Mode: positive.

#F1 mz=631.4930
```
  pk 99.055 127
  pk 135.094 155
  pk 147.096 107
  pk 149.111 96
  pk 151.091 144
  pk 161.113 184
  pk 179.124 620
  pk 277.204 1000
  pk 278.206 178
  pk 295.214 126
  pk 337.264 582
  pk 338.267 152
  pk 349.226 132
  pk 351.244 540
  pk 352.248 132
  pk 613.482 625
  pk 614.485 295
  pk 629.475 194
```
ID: Neutral losses: H2O to 613.482. Small ions: 99.055 C4H7N2O+. Formula: undetermined. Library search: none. Eluted at 438 s.

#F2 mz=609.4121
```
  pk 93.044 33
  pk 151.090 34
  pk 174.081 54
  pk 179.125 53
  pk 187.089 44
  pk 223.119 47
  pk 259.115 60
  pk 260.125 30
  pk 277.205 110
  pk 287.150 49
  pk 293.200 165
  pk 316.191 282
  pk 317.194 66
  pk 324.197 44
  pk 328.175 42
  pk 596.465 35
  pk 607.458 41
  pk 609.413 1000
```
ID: Small ions: 93.044 C5H5N2+. Formula: undetermined. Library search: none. Eluted at 438 s.

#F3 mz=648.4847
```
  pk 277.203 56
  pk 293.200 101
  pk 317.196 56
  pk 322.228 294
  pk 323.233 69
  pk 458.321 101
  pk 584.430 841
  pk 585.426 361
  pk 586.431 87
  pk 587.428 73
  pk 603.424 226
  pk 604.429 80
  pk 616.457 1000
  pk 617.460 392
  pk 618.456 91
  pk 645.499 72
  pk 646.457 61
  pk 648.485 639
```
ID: Neutral losses: CH4O to 616.457, C2H7N to 603.424. Formula: undetermined. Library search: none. Eluted at 445 s.

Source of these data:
Sample origin: Ramariopsis kunzei
Instrument: impact HD
Study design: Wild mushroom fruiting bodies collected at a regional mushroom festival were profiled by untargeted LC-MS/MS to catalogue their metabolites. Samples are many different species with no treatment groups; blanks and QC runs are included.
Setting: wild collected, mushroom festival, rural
Material: mushroom fruiting body tissue
Extract: methanol
Study: Mount Pisgah Mushrooms 2019 Samples
Accession: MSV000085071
